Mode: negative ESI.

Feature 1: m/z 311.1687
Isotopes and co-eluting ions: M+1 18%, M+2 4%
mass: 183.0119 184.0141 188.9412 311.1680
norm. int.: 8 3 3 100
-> C17H27O3S-; most likely C17H28O3S as [M-H]-. No structure assigned. tR 6.9 min.
Ranked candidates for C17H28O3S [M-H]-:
- 4-undecylbenzenesulfonic acid, CCCCCCCCCCCc1ccc(S(=O)(=O)O)cc1, p=0.15
- 4-undecan-3-ylbenzenesulfonic acid, CCCCCCCCC(CC)c1ccc(S(=O)(=O)O)cc1, p=0.08
- C11-LAS, CCCCCCC(CCCC)c1ccc(S(=O)(=O)O)cc1, p=0.05
- other, p=0.72
Peak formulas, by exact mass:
- m/z 183.0119 C8H7O3S-
- m/z 311.1680 precursor

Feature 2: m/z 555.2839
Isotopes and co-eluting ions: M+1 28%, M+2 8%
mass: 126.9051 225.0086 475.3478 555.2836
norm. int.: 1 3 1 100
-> Ion formula C25H47O11S-; adduct and structure open. A better scan would help confirm this. tR 7.0 min.

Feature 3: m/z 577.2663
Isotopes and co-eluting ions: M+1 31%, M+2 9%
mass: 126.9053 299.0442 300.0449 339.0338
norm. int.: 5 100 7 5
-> A weak lead: SQMG 16:0, C25H48O11S, [M+Na-2H]-. Another ion of the same compound would help confirm this. tR 7.0 min.
Peak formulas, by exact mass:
- m/z 299.0442 C9H15O9S-

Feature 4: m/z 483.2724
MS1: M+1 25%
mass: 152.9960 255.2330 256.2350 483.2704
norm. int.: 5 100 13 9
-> A weak lead: LPG 16:0, C22H45O9P, [M-H]-. tR 7.1 min.
Peak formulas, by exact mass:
- m/z 152.9960 C3H6O5P-
- m/z 255.2330 C16H31O2-
- m/z 483.2704 precursor

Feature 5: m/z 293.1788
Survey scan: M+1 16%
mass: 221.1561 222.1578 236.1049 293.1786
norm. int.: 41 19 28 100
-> Tentative composition C14H29O4S-. A better scan would help confirm this. tR 7.2 min.

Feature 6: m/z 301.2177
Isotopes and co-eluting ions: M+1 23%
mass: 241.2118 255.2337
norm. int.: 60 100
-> Ion formula C20H29O2-; adduct and structure open. A better scan would help confirm this. Some main peaks are unassigned, so the spectrum may be mixed. tR 7.9 min.

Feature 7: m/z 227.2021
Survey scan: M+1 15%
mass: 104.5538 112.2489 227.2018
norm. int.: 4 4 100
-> Ion formula C14H27O2-; adduct and structure open. A better scan would help confirm this. tR 8.0 min.

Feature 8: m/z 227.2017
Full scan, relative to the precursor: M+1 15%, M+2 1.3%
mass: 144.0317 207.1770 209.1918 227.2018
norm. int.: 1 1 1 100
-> Tentative composition C14H27O2-. A better scan would help confirm this. tR 8.0 min.
Peak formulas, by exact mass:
- m/z 209.1918 C14H25O-
- m/z 227.2018 precursor

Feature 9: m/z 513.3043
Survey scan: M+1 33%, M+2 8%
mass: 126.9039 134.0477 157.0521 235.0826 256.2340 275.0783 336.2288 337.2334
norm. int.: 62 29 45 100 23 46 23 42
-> Tentative composition C25H46NaO9-. Another ion of the same compound would help confirm this. tR 8.0 min.

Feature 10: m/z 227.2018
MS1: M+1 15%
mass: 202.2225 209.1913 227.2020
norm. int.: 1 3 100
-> Ion formula C14H27O2-; adduct and structure open. A better scan would help confirm this. tR 8.0 min.
Ranked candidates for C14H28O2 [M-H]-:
- Myristic acid, CCCCCCCCCCCCCC(=O)O, p=0.24
- Ethyl dodecanoate, CCCCCCCCCCCC(=O)OCC, p=0.03
- Heptyl heptanoate, CCCCCCCOC(=O)CCCCCC, p=0.03
- other, p=0.70
Peak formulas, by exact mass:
- m/z 209.1913 C14H25O-
- m/z 227.2020 precursor

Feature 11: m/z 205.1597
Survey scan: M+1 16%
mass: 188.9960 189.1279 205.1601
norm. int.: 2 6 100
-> C14H21O-; most likely C14H22O as [M-H]-. No structure assigned. A better scan would help confirm this. tR 8.3 min.
Ranked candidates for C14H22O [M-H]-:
- 2,6-Di-tert-butylphenol, CC(C)(C)c1cccc(C(C)(C)C)c1O, p=0.26
- 2,4-di-tert-Butylphenol, CC(C)(C)c1ccc(O)c(C(C)(C)C)c1, p=0.08
- 2,5-Di-tert-butylphenol, CC(C)(C)c1ccc(C(C)(C)C)c(O)c1, p=0.05
- other, p=0.61
Peak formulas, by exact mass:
- m/z 189.1279 C13H17O-
- m/z 205.1601 precursor

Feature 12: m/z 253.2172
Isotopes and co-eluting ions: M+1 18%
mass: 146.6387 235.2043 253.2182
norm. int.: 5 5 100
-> Ion formula C16H29O2-; adduct and structure open. A better scan would help confirm this. tR 8.3 min.

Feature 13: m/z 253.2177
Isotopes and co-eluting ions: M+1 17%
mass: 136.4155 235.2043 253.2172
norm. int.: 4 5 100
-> Ion formula C16H29O2-; adduct and structure open. A better scan would help confirm this. tR 8.3 min.

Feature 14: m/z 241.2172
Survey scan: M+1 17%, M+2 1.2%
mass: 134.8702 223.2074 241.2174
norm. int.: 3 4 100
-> C15H29O2-; most likely C15H30O2 as [M-H]-. No structure assigned. A better scan would help confirm this. tR 8.5 min.
Ranked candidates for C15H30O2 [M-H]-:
- Pentadecanoic acid, CCCCCCCCCCCCCCC(=O)O, p=0.11
- 7,11-dimethyltridecanoic acid, CCC(C)CCCC(C)CCCCCC(=O)O, p=0.07
- 8,12-dimethyltridecanoic acid, CC(C)CCCC(C)CCCCCCC(=O)O, p=0.06
- other, p=0.76
Peak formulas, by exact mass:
- m/z 223.2074 C15H27O-
- m/z 241.2174 precursor

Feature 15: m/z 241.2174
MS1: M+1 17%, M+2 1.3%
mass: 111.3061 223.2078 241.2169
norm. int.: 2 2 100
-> Ion formula C15H29O2-; adduct and structure open. A better scan would help confirm this. tR 8.5 min.

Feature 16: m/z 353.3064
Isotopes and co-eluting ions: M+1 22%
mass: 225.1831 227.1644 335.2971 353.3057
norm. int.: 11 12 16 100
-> A weak lead: FA 22:1;O, C22H42O3, [M-H]-. tR 8.5 min.
Peak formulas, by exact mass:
- m/z 227.1644 C13H23O3-
- m/z 335.2971 C22H39O2-
- m/z 353.3057 precursor

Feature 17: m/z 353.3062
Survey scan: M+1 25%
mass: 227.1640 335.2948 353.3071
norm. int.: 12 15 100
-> C22H41O3-; most likely C22H42O3 as [M-H]-. No structure assigned. tR 8.6 min.
Peak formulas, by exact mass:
- m/z 335.2948 C22H39O2-
- m/z 353.3071 precursor

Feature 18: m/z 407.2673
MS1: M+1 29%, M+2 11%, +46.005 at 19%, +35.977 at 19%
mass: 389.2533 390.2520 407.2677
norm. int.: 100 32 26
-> Tentative composition C20H39O8-. A better scan would help confirm this. tR 8.6 min.
Peak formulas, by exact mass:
- m/z 389.2533 C20H37O7-
- m/z 407.2677 precursor

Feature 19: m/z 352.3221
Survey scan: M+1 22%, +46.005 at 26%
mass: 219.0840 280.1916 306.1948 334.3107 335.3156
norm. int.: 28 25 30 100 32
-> Tentative composition C22H42NO2-. tR 8.8 min.

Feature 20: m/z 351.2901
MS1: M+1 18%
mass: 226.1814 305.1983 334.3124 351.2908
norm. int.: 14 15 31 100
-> Tentative composition C22H39O3-. A better scan would help confirm this. tR 8.8 min.

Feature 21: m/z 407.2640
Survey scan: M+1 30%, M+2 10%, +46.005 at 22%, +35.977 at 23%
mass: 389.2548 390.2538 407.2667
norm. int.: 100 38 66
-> Tentative composition C20H39O8-. A better scan would help confirm this. tR 8.8 min.
Peak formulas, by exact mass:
- m/z 389.2548 C20H37O7-
- m/z 407.2667 precursor

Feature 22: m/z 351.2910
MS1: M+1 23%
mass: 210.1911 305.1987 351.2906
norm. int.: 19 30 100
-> Ion formula C22H39O3-; adduct and structure open. A better scan would help confirm this. tR 8.8 min.

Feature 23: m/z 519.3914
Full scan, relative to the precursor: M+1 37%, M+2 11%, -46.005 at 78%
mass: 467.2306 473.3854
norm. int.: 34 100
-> Tentative composition C28H55O8-. tR 8.8 min.
Peak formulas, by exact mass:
- m/z 473.3854 C27H53O6-

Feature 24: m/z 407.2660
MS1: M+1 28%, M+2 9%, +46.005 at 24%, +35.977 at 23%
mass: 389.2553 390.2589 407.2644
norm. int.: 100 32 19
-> Tentative composition C20H39O8-. A better scan would help confirm this. tR 8.8 min.
Peak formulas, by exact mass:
- m/z 389.2553 C20H37O7-
- m/z 407.2644 precursor

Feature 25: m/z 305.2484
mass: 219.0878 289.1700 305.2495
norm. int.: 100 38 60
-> Tentative composition C20H33O2-. A better scan would help confirm this. Some main peaks are unassigned, so the spectrum may be mixed. The spectrum may be mixed. tR 8.9 min.

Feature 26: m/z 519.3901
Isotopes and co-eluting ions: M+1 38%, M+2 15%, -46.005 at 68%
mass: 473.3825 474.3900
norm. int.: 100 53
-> Ion formula C28H55O8-; adduct and structure open. A better scan would help confirm this. tR 8.9 min.

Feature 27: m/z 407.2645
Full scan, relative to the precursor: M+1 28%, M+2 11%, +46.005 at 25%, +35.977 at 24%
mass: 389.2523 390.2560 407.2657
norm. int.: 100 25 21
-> Tentative composition C20H39O8-. A better scan would help confirm this. tR 8.9 min.

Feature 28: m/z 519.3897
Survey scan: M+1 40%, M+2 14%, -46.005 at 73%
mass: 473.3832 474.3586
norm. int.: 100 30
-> Ion formula C28H55O8-; adduct and structure open. A better scan would help confirm this. tR 8.9 min.
Peak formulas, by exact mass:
- m/z 473.3832 C27H53O6-

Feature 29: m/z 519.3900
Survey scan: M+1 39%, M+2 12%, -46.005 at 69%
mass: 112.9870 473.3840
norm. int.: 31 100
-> Tentative composition C28H55O8-. tR 8.9 min.
Peak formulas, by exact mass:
- m/z 473.3840 C27H53O6-

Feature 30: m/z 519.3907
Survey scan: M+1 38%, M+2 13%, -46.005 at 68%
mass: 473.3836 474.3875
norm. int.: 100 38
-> Tentative composition C28H55O8-. tR 8.9 min.
Peak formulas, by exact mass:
- m/z 473.3836 C27H53O6-

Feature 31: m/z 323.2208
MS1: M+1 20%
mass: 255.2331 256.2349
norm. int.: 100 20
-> C17H32NaO4-; most likely C16H32O2 as [M-H+HCOONa]-. No structure assigned. Another ion of the same compound would help confirm this. tR 9.0 min.
Peak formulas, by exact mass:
- m/z 255.2331 C16H31O2-

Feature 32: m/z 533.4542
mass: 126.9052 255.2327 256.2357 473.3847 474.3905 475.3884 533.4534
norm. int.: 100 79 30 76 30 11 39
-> Ion formula C32H62NaO4-; adduct and structure open. Another ion of the same compound would help confirm this. Some main peaks are unassigned, so the spectrum may be mixed. The spectrum may be mixed. tR 9.0 min.

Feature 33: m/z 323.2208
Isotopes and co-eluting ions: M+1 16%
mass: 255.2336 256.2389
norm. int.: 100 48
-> Ion formula C17H32NaO4-; adduct and structure open. Another ion of the same compound would help confirm this. tR 9.0 min.
Peak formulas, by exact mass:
- m/z 255.2336 C16H31O2-

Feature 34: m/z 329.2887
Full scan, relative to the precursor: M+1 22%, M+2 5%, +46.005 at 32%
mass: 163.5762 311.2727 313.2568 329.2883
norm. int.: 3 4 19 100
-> Tentative composition C20H41OS-. A better scan would help confirm this. tR 9.0 min.
Peak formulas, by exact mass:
- m/z 313.2568 C19H37OS-
- m/z 329.2883 precursor

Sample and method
Sample origin: Asparagopsis taxiformis
Instrument: Bruker timsTOF
Sample: sampling year: 2021; extract: crude extract; material: gametophyte thalli; time: Fall; month: 10
Dataset: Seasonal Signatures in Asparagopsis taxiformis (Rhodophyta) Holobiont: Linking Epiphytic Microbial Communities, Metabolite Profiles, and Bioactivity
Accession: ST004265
